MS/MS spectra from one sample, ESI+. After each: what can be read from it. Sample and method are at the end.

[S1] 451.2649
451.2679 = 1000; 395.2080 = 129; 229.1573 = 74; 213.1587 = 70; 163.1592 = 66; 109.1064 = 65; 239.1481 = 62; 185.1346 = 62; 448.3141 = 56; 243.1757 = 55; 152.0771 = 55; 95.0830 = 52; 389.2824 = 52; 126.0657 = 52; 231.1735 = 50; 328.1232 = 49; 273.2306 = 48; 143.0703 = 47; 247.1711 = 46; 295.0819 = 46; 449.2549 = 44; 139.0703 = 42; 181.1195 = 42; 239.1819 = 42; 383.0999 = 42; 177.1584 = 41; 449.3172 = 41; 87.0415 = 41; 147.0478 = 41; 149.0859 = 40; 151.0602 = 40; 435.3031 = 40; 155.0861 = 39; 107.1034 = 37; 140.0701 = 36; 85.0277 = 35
Small ions: 143.0703 C7H11O3+, 126.0657 C5H8N3O+, 85.0277 C4H5O2+. No formula scored well. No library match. RT 8.0 min.

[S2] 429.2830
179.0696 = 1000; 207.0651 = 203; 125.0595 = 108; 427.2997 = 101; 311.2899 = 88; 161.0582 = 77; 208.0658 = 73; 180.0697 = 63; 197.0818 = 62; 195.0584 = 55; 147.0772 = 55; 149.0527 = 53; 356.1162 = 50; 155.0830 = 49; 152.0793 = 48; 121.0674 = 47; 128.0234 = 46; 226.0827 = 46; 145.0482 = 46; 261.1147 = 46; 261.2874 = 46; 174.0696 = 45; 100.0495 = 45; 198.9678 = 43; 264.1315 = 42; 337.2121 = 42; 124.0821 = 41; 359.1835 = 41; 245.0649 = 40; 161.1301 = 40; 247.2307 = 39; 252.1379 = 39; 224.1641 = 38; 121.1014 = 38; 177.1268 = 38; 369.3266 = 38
Ion C23H41O7+, likely [M+H]+ of C23H40O7; structure open. This scan alone may not settle the call. RT 8.0 min.
Assigned peaks: 245.0649 C10H13O7+ (loss of C13H28); 207.0651 C11H11O4+; 179.0696 C10H11O3+; 161.0582 C10H9O2+; 145.0482 C6H9O4+; 125.0595 C7H9O2+

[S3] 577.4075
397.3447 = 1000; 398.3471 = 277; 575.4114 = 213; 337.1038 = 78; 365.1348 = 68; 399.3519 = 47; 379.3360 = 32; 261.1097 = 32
Best ion formula, uncertain: C34H57O7+. This scan alone may not settle the call. RT 8.0 min.
Possible structures for C34H56O7 [M+H]+ (probability): CC(C)C(C)CCC(C)C1CCC2C3CC=C4CC(OC5OC(CO)C(O)C(O)C5O)CCC4(C)C3C(=O)CC12C (0.11); CC1CCC2(CC3CC4C5CCC6CC(OC7OC(CO)C(O)C(O)C7O)CCC6(C)C5CCC4(C)C3C2C)OC1 (0.07); not listed (0.82)
Assigned peaks: 397.3447 C28H45O+ (loss of C6H12O6)

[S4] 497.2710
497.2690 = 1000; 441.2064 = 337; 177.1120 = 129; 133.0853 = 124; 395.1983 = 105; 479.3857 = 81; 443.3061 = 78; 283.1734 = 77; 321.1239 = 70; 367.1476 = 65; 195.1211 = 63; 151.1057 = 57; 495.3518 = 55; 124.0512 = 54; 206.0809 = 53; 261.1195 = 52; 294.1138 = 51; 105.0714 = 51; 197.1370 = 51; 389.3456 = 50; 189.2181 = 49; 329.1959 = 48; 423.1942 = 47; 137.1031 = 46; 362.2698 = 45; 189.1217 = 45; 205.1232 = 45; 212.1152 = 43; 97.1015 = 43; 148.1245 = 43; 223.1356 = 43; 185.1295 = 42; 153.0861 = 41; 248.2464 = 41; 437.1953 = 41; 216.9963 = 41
The ion is C24H42NaO9+. This ion alone may not settle the call. RT 8.0 min.

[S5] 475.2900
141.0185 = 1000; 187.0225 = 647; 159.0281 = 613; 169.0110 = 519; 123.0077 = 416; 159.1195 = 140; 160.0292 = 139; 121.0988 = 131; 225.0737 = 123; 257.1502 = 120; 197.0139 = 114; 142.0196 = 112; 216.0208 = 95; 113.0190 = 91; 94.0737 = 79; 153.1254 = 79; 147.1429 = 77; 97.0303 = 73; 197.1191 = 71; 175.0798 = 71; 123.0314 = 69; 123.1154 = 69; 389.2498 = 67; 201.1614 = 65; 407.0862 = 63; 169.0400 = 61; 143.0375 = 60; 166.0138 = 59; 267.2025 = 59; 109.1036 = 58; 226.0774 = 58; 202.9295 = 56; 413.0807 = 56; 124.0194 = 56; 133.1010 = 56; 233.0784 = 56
Ion C24H43O9+, likely [M+H]+ of C24H42O9; structure open. RT 8.0 min.
Possible structures for C24H42O9 [M+H]+ (probability): CCCCOC(=O)CC(C(=O)OCCCC)C(C(=O)OCCCC)C(O)C(=O)OCCCC (in silico) (0.12); not listed (0.88)
Assigned peaks: 187.0225 C7H7O6+; 159.0281 C6H7O5+; 141.0185 C6H5O4+; 133.1010 C10H13+

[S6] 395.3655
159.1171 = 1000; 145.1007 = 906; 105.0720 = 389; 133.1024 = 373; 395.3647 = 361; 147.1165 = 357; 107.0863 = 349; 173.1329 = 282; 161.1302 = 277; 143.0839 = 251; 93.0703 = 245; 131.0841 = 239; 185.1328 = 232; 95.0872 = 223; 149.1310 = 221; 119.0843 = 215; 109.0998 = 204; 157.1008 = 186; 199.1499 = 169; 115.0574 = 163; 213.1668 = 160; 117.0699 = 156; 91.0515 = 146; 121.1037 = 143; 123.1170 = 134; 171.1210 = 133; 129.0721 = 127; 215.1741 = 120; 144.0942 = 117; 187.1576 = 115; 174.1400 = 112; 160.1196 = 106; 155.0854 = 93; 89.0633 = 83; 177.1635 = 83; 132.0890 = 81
The ion is C29H47+. This scan alone may not settle the call. RT 8.0 min.

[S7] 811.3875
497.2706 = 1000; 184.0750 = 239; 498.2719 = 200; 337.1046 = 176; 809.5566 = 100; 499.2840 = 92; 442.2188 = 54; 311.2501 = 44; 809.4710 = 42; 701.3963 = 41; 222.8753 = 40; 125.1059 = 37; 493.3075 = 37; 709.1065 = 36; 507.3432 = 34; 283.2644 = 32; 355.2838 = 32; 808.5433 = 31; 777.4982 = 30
Ion C42H60NaO14+, likely [M+Na]+ of C42H60O14; structure open. RT 8.0 min.

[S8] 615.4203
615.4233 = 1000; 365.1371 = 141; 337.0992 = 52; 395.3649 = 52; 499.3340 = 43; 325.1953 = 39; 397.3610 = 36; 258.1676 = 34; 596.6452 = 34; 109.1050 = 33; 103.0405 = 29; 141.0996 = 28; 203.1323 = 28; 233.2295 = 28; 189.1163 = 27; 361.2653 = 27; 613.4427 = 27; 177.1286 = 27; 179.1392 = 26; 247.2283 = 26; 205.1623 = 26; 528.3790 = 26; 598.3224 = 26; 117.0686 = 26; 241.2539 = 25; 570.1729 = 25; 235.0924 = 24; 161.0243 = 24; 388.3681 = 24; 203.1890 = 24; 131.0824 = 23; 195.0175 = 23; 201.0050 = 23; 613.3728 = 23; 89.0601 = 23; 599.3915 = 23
Best ion formula, uncertain: C35H60NaO7+. This scan alone may not settle the call. RT 8.0 min.

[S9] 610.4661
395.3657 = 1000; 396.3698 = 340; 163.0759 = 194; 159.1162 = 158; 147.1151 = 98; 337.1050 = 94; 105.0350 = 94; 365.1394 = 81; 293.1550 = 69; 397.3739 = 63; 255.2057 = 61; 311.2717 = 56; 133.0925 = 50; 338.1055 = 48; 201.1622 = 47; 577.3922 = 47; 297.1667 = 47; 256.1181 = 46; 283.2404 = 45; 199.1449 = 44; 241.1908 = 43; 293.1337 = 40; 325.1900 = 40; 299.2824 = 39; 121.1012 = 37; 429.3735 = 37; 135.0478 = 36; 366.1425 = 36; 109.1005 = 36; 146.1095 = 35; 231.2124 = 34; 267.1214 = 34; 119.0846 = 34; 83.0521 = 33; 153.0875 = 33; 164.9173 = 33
The ion is C35H64NO7+. This scan alone may not settle the call. Some main peaks are unassigned, so the spectrum may be mixed. RT 8.1 min.

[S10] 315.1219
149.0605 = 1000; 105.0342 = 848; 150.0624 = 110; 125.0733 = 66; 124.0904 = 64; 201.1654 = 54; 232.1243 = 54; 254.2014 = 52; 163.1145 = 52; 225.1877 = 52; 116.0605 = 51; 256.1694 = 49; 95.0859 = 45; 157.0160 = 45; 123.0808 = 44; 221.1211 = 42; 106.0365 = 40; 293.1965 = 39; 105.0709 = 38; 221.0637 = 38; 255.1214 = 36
The ion is C18H19O5+. RT 8.1 min.

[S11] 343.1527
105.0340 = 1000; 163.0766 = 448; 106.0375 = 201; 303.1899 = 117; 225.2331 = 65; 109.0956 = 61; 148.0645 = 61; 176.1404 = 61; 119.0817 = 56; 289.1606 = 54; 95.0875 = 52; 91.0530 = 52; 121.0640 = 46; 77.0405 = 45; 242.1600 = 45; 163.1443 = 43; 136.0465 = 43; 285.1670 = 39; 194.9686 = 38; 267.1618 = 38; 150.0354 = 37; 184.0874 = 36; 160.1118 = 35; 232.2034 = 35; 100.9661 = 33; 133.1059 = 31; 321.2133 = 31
Likely Di(propylene glycol) dibenzoate, CC(COCC(C)OC(=O)c1ccccc1)OC(=O)c1ccccc1 or a close isomer (C20H22O5, [M+H]+). RT 8.1 min.
Possible structures for C20H22O5 [M+H]+ (probability): Di(propylene glycol) dibenzoate, CC(COCC(C)OC(=O)c1ccccc1)OC(=O)c1ccccc1 (0.43); 3-(2-benzoyloxypropoxy)propyl benzoate, CC(COCCCOC(=O)c1ccccc1)OC(=O)c1ccccc1 (0.13); 2-(2-benzoyloxypropoxy)propyl benzoate, CC(COC(=O)c1ccccc1)OCC(C)OC(=O)c1ccccc1 (0.09); not listed (0.35)
Assigned peaks: 121.0640 C8H9O+; 105.0340 C7H5O+; 91.0530 C7H7+

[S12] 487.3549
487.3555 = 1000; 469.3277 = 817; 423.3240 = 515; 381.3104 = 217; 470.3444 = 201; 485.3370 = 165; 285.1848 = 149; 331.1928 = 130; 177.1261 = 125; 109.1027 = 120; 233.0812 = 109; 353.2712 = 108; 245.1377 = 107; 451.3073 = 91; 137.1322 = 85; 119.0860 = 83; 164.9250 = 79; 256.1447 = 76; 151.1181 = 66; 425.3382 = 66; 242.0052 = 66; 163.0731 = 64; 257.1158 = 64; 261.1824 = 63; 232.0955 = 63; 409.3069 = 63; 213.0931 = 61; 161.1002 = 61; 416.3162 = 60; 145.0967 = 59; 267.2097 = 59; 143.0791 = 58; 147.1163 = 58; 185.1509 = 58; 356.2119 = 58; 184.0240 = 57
Small ions: 147.1163 C11H15+, 145.0967 C6H13N2O2+, 137.1322 C10H17+, 119.0860 C9H11+. No formula scored well. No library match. RT 8.1 min.

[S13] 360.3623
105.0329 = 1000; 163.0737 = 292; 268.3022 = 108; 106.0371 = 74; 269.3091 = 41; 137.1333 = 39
The ion is C25H46N+. This scan alone may not settle the call. Some main peaks are unassigned, so the spectrum may be mixed. RT 8.1 min.

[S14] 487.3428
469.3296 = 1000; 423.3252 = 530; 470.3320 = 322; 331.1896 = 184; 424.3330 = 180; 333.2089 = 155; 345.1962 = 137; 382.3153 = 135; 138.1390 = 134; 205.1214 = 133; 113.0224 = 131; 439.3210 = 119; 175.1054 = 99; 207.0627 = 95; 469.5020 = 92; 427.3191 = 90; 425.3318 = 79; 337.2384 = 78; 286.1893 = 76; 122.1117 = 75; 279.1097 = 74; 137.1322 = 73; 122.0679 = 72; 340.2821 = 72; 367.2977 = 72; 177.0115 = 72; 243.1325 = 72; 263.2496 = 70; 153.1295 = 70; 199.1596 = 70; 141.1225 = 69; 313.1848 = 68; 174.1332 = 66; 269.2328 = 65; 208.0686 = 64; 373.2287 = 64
The ion is C30H47O5+. This scan alone may not settle the call. RT 8.2 min.
Assigned peaks: 469.3296 C30H45O4+ (loss of H2O); 439.3210 C29H43O3+ (loss of CH4O2); 427.3191 C28H43O3+ (loss of C2H4O2); 424.3330 C29H44O2+•; 423.3252 C29H43O2+ (loss of CH2O2 + H2O); 367.2977 C26H39O+ (loss of C4H8O4); 331.1896 C20H27O4+ (loss of C10H20O); 205.1214 C13H17O2+; 137.1322 C10H17+; 113.0224 C5H5O3+

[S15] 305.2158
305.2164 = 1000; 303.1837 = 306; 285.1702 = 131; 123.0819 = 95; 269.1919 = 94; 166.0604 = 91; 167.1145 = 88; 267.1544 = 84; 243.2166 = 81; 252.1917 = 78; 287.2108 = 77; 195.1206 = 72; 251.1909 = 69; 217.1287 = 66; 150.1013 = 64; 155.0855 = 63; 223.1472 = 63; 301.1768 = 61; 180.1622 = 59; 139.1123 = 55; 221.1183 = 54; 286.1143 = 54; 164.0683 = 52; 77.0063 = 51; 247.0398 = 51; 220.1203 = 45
No formula scored well. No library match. RT 8.2 min.

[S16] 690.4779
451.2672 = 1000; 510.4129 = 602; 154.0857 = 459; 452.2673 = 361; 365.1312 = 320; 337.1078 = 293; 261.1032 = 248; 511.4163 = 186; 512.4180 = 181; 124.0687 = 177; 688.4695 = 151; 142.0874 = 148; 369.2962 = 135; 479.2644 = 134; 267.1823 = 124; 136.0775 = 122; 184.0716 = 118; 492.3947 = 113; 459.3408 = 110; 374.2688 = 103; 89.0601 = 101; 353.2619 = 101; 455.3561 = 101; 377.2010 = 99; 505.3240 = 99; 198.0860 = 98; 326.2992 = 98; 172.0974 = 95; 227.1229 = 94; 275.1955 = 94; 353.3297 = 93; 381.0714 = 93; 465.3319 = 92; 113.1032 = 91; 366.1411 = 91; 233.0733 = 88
Precursor loses C6H12O6 to 510.4129. Small ions: 89.0601 C4H9O2+. No formula scored well. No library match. RT 8.2 min.

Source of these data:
Source: Homo sapiens
Instrument: maXis
Study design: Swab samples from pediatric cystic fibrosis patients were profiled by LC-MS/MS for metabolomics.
Clinical group: pediatric cystic fibrosis
Method: maXis LC-MS/MS
Title: Pediatric CF samples
Tags: Cystic fibrosis, pediatric
MassIVE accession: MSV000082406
